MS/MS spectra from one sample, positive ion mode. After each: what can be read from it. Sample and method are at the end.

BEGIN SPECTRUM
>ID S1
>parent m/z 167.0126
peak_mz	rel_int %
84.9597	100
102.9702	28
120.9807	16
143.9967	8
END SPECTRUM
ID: Reads as inorganic or metal-containing ion. (p = 0.80). RT 222 s.

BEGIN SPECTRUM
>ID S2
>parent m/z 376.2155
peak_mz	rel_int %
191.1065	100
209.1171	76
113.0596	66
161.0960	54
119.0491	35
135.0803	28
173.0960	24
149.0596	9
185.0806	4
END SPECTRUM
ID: Tentative formulas, best first: C18H34NO5S+ (score 0.45, explains 97%). RT 221 s.

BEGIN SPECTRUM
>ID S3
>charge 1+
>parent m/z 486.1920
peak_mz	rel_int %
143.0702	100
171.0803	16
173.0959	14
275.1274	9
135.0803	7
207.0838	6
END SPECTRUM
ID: Fragments with one fitting formula: 143.0702 C7H11O3+. Tentative formulas, best first: C26H32NO6S+ (score 0.14, explains 97%). RT 228 s.

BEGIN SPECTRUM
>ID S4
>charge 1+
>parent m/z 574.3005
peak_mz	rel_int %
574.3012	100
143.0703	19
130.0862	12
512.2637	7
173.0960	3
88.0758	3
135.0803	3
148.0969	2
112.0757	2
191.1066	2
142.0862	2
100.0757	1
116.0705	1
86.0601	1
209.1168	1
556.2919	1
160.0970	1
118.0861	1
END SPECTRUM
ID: Tentative formulas, best first: C31H44NO9+ (score 0.80, explains 100%). Under C31H44NO9+: peaks explained: 556.2919 C31H42NO8+, 512.2637 C29H38NO7+, 209.1168 C12H17O3+, 191.1066 C12H15O2+, 173.0960 C12H13O+, 160.0970 C7H14NO3+, 148.0969 C6H14NO3+, 143.0703 C7H11O3+, 142.0862 C7H12NO2+, 135.0803 C9H11O+, 130.0862 C6H12NO2+, 118.0861 C5H12NO2+, 116.0705 C5H10NO2+, 112.0757 C6H10NO+, 100.0757 C5H10NO+, 88.0758 C4H10NO+, 86.0601 C4H8NO+. RT 215 s.

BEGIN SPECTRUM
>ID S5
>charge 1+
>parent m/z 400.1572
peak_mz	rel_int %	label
191.1065	100	C12H15O2+
135.0803	30	C9H11O+
400.1569	20	precursor
207.0837	5	C12H15OS+
173.0960	5	C12H13O+
107.0490	4	C7H7O+
END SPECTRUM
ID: Ion formula probably C22H26NO4S+. (p = 0.79). RT 213 s.

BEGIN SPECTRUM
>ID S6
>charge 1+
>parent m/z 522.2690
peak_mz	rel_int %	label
209.1172	100	C12H17O3+
173.0961	78	C12H13O+
135.0804	56	C9H11O+
149.0233	14	C8H5O3+
193.0495	10	C10H9O4+
487.2319	10	C27H35O8+ loss of H2O + NH3
101.0597	9	C5H9O2+
341.1747	6	C21H25O4+
191.1066	5	C12H15O2+
END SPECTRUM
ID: Ion formula probably C27H40NO9+. (p = 0.51). RT 209 s.

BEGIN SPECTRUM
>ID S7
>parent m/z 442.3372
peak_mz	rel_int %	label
117.0910	100	C6H13O2+
175.1329	42	C9H19O3+
112.0757	19
233.1745	15	C12H25O4+
115.0753	15	C6H11O2+
425.3113	14	C21H45O8+ loss of NH3
135.0805	8	C9H11O+
101.0961	5	C6H13O+
86.0965	5
99.0805	4	C6H11O+
277.0924	4
END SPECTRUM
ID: [M+NH4]+ of C21H44O8, probably PPG (7), CC(O)COC(C)COC(C)COC(C)COC(C)COC(C)COC(C)CO. Class: Organooxygen compounds. (p = 0.74). RT 205 s.
Ranked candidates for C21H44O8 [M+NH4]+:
  PPG (7), CC(O)COC(C)COC(C)COC(C)COC(C)COC(C)COC(C)CO 74%
  CC(O)COCC(C)OCC(C)OCC(C)OCC(C)OCC(C)OCC(C)O 4%
  none of these 22%

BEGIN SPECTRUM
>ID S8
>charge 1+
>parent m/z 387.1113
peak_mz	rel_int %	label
341.1062	100	C17H17N4O2S+ loss of CH2O2
131.0015	13
149.0123	12
359.1167	10	C17H19N4O3S+ loss of CO
225.0433	9
290.9606	8
285.0792	7	C14H13N4OS+
112.9910	6
387.1110	6	precursor
303.0892	5	C14H15N4O2S+ loss of C4H4O2
END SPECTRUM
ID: Ion formula probably C18H19N4O4S+. (p = 0.51). RT 203 s.

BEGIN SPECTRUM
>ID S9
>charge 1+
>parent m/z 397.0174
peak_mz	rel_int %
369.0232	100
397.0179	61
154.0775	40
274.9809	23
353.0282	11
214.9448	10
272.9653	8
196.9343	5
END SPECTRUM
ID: Mass differences fit CO to 369.0232, CO2 to 353.0282. Tentative formulas, best first: C19H14BrN2O3+ (score 0.12, explains 93%). RT 246 s.

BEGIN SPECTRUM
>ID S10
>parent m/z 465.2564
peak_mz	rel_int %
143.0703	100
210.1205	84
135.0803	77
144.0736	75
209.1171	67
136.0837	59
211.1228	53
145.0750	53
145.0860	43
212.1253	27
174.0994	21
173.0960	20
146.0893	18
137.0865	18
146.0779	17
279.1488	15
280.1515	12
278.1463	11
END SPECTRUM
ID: Fragments with one fitting formula: 145.0860 C7H13O3+, 145.0750 C9H9N2+, 143.0703 C7H11O3+, 135.0803 C9H11O+. RT 246 s.

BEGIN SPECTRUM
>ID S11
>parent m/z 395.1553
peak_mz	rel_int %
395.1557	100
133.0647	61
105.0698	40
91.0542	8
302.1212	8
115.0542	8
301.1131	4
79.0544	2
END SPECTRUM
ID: Tentative formulas, best first: C17H23N4O7+ (score 0.53, explains 100%); C16H27O11+ (score 0.22, explains 97%); C23H21F2N2O2+ (score 0.09, explains 100%). The first would be C17H22N4O7 as [M+H]+. Under C17H23N4O7+: fragments: 301.1131 C11H17N4O6+, 133.0647 C9H9O+, 115.0542 C9H7+, 105.0698 C8H9+, 91.0542 C7H7+, 79.0544 C6H7+. RT 249 s.

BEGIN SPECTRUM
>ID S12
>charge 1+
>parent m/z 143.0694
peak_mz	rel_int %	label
143.0701	100	precursor
87.0440	33	C4H7O2+ loss of C3H4O
79.0179	31	C5H3O+ loss of C2H8O2
88.0231	13
END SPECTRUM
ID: C7H11O3+; most likely C7H10O3 as [M+H]+. No structure assigned. (p = 0.71). RT 245 s.
Ranked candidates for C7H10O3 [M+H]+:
  Glycidyl methacrylate, C=C(C)C(=O)OCC1CO1 25%
  C#CCOC(=O)CC(C)O (in silico) 13%
  none of these 62%

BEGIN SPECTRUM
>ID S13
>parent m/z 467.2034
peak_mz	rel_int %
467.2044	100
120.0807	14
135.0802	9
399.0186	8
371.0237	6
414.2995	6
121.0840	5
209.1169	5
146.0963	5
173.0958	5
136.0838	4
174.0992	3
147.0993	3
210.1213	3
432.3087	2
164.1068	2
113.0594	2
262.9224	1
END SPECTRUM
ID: Fragments with one fitting formula: 146.0963 C10H12N+, 120.0807 C8H10N+. Possible markers: 120.0807 (phenylalanine immonium). RT 241 s.

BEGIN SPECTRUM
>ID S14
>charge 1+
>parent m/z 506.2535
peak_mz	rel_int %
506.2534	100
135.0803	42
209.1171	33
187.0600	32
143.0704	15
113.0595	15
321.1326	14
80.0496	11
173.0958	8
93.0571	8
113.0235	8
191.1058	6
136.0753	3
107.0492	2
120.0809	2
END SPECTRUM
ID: Fragments with one fitting formula: 143.0704 C7H11O3+, 113.0235 C5H5O3+, 80.0496 C5H6N+. Tentative formulas, best first: C30H36NO6+ (score 0.42, explains 95%); C25H41NNaO6S+ (score 0.09, explains 95%). RT 223 s.

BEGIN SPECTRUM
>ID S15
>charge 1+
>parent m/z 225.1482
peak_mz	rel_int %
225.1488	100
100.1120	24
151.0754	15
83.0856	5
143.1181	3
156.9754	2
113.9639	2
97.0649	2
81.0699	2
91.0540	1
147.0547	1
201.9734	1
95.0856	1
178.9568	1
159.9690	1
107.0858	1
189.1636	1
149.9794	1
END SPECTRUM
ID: Ion formula C13H21O3+; adduct and structure open. This scan alone may not settle the call. RT 233 s.

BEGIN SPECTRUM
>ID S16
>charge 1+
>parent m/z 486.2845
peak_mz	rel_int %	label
209.1172	100	C12H17O3+
135.0804	64	C9H11O+
301.1196	31
486.2852	28	precursor
209.0750	6
143.0704	6	C7H11O3+
107.0491	4	C7H7O+
END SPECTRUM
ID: Ion formula probably C28H40NO6+. Class: Benzene and substituted derivatives. (p = 0.74). RT 219 s.

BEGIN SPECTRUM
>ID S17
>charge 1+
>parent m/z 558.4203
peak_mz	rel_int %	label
117.0909	100	C6H13O2+
175.1328	48	C9H19O3+
233.1747	17	C12H25O4+
115.0753	17	C6H11O2+
199.9426	6
99.0804	6	C6H11O+
101.0962	5	C6H13O+
291.2155	5	C15H31O5+
217.9533	5
123.0916	5
541.3942	4	C27H57O10+ loss of NH3
END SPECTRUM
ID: Tentatively PPG (9), CC(O)COC(C)COC(C)COC(C)COC(C)COC(C)COC(C)COC(C)COC(C)CO (C27H56O10, [M+NH4]+). (p = 0.67). RT 240 s.
Ranked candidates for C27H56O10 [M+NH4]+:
  PPG (9), CC(O)COC(C)COC(C)COC(C)COC(C)COC(C)COC(C)COC(C)COC(C)CO 67%
  none of these 33%

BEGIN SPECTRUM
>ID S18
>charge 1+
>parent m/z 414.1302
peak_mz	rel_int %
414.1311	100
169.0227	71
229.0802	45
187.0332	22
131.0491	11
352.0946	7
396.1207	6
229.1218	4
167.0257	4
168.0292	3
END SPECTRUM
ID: Ion formula C23H21NNaO5+; adduct and structure open. This ion alone may not settle the call. Much of the strong signal is not assigned to this ion. RT 244 s.

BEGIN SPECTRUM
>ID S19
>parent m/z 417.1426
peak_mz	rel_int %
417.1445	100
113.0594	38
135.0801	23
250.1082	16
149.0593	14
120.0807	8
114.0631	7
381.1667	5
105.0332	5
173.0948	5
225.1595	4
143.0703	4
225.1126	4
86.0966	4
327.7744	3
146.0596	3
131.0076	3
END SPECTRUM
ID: Mass differences fit HCl to 381.1667. Fragments with one fitting formula: 143.0703 C7H11O3+, 120.0807 C8H10N+, 86.0966 C5H12N+. Possible markers: 120.0807 (phenylalanine immonium). RT 236 s.

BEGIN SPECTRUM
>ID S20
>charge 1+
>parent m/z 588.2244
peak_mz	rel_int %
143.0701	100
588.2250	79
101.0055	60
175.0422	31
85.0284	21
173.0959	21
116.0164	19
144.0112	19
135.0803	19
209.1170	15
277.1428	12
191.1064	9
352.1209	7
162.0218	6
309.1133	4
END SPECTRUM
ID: Fragments with one fitting formula: 85.0284 C4H5O2+. Tentative formulas, best first: C30H38NO9S+ (score 0.09, explains 100%). RT 235 s.

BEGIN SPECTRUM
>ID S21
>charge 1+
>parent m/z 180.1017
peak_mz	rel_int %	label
180.1017	100	precursor
152.0706	79	C8H10NO2+ loss of C2H4
137.0470	23	C7H7NO2+•
165.0784	21	C9H11NO2+•
120.0443	5	C7H6NO+ loss of C3H8O
END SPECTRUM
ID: Tentatively ethyl 4-(methylamino)benzoate, CCOC(=O)c1ccc(NC)cc1 (C10H13NO2, [M+H]+). Class: Benzene and substituted derivatives. (p = 0.54). RT 221 s.
Ranked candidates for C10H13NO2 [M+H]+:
  ethyl 4-(methylamino)benzoate, CCOC(=O)c1ccc(NC)cc1 54%
  none of these 46%

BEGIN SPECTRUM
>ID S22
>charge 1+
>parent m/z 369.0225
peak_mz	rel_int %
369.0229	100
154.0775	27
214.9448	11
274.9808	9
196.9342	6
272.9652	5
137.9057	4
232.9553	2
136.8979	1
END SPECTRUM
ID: Reads as inorganic or metal-containing ion. (p = 0.80). RT 237 s.

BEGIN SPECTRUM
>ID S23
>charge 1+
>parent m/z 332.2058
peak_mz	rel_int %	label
113.0596	100	C6H9O2+
114.0629	17
332.2100	15	precursor
END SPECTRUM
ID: C16H30NO6+; most likely C16H26O6 as [M+NH4]+. No structure assigned. This scan alone may not settle the call. (p = 0.92). RT 236 s.

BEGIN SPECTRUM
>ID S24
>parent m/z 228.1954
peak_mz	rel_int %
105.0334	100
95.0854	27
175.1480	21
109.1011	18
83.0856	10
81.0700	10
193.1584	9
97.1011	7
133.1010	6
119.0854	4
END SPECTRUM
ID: Ion formula C13H26NO2+; adduct and structure open. RT 223 s.

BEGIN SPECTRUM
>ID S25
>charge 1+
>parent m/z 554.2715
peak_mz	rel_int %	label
554.2682	100	precursor
178.1226	31	C11H16NO+
133.0882	25
89.0597	15
160.1122	12	C11H14N+
134.0964	10	C9H12N+
135.0804	6	C9H11O+
102.0675	4
209.1172	4	C12H17O3+
87.0442	4	C4H7O2+
80.0545	4
177.1121	3
132.0811	3	C9H10N+
84.0810	3	C5H10N+
497.2664	3
113.0591	3	C6H9O2+
86.0959	2	C5H12N+
124.0800	2
END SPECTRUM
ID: C29H41NNaO8+; most likely C29H41NO8 as [M+Na]+. No structure assigned. This ion alone may not settle the call. (p = 0.78). RT 213 s.

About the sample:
Sample origin: Homo sapiens
Acquired on: Q Exactive
Method: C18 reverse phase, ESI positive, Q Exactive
Material: tooth powder
Clinical group: no disease reported
Extract: methanol-water (1:1)
Dataset: phase2 1000 teeth
